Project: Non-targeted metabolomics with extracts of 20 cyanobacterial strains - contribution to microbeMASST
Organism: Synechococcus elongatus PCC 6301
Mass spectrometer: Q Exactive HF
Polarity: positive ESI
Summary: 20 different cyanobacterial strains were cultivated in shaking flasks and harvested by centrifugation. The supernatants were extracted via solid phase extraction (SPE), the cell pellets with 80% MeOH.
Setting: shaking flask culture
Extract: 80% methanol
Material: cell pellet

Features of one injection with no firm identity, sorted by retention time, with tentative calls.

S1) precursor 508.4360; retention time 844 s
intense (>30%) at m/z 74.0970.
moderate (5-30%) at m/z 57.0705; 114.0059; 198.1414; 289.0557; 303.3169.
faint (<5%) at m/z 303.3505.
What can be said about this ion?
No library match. Ranked ion formulas (unconfirmed): C31H58NO4+ 0.65. The first would be C31H57NO4 as [M+H]+. Fragments with one fitting formula: 74.0970 C4H12N+, 57.0705 C4H9+.

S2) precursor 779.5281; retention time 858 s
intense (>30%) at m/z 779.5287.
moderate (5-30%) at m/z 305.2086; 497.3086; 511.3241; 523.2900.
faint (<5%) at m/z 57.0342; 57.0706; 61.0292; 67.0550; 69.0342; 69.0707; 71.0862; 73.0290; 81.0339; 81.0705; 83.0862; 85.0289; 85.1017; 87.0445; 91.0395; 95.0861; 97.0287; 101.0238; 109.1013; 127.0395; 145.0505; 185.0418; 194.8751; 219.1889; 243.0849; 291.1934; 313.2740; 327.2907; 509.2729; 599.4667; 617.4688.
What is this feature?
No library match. No formula scored well. Fragments with one fitting formula: 97.0287 C5H5O2+, 91.0395 C3H7O3+, 85.0289 C4H5O2+, 73.0290 C3H5O2+, 71.0862 C5H11+.

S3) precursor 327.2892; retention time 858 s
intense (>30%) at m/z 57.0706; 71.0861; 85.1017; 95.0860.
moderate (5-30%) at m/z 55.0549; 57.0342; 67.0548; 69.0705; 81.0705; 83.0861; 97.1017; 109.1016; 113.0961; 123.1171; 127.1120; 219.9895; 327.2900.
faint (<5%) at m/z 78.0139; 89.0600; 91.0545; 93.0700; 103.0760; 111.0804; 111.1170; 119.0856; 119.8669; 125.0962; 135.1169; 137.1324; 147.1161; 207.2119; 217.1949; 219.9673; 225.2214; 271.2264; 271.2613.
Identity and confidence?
Tentatively the lipid MG 17:0 (C20H40O4, [M+H-H2O]+). Estimated probability 0.66.

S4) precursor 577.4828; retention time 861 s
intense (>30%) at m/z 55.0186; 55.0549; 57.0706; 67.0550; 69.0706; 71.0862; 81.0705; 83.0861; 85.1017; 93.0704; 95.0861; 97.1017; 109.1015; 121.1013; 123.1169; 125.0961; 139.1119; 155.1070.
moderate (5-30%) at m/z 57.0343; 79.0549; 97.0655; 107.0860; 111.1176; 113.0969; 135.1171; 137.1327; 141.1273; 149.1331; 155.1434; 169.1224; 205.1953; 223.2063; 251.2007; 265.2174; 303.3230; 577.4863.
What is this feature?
Ion formula probably C36H65O5+.

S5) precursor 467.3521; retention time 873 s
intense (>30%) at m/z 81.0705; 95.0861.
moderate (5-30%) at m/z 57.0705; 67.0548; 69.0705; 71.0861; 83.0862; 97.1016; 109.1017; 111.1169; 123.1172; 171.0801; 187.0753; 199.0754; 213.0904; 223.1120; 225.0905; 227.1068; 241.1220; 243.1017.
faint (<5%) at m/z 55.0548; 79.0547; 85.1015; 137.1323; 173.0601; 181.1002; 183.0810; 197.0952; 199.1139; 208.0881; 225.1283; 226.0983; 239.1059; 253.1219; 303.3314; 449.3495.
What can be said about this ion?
Likely formula C31H46O3 ([M+H]+, ion C31H47O3+). Class: Prenol lipids. Estimated probability 0.76.
Chance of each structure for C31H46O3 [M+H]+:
- Phytonadione epoxide, (E,2S,3R)-, CC(=CCC12OC1(C)C(=O)c1ccccc1C2=O)CCCC(C)CCCC(C)CCCC(C)C 18%
- omega-hydroxyphylloquinone, CC(=CCC1=C(C)C(=O)c2ccccc2C1=O)CCCC(C)CCCC(C)CCCC(C)CO 9%
- CC(=CCC1=C(C)C(=O)c2ccccc2C1=O)CC(O)CC(C)CCCC(C)CCCC(C)C 6%
- not listed 67%

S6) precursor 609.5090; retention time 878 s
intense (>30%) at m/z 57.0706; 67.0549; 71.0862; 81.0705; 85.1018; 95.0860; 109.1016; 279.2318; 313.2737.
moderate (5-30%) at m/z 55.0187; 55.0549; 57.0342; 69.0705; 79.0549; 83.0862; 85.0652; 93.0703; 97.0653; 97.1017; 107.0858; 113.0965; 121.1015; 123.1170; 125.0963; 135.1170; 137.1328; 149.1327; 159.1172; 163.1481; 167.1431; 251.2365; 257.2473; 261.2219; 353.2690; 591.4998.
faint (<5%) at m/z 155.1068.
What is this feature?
The ion is C37H69O6+. Estimated probability 1.00.

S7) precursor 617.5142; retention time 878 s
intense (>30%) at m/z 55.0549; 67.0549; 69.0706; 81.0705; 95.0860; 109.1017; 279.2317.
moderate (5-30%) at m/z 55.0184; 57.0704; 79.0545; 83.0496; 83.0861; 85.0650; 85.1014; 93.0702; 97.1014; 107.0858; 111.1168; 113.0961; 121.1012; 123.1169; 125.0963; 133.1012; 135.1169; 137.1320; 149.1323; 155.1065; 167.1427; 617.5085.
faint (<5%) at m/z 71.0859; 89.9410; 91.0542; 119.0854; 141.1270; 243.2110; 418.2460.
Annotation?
Ion formula probably C39H69O5+. Estimated probability 0.70.

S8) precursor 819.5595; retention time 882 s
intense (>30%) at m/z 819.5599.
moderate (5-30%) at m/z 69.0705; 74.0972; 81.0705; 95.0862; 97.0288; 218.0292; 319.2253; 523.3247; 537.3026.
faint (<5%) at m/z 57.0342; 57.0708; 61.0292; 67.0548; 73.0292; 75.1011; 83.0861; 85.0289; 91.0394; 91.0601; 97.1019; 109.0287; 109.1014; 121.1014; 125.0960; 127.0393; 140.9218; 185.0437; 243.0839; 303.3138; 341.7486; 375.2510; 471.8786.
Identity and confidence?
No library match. No formula scored well. Fragments with one fitting formula: 97.0288 C5H5O2+, 95.0862 C7H11+, 91.0394 C3H7O3+, 81.0705 C6H9+, 69.0705 C5H9+.

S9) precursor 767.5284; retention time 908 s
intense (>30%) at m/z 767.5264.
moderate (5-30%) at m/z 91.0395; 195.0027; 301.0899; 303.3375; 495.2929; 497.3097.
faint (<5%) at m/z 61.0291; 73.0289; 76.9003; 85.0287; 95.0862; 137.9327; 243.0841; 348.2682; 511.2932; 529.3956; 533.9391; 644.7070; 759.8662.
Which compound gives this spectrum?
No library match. No formula scored well. Fragments with one fitting formula: 95.0862 C7H11+, 91.0395 C3H7O3+, 85.0287 C4H5O2+, 73.0289 C3H5O2+.

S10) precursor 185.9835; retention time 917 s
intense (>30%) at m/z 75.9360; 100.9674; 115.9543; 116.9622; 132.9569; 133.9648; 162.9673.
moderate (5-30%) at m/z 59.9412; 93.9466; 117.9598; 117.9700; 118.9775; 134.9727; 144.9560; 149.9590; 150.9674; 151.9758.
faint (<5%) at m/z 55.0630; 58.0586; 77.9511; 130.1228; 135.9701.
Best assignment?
Reads as inorganic or metal-containing ion. Estimated probability 0.80.

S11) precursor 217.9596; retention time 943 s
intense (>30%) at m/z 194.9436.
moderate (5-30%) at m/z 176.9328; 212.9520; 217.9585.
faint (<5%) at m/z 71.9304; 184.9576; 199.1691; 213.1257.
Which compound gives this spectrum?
Reads as inorganic or metal-containing ion. Estimated probability 0.80.

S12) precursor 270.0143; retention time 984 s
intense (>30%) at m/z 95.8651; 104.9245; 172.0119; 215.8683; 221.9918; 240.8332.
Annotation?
Reads as inorganic or metal-containing ion. Estimated probability 0.65.
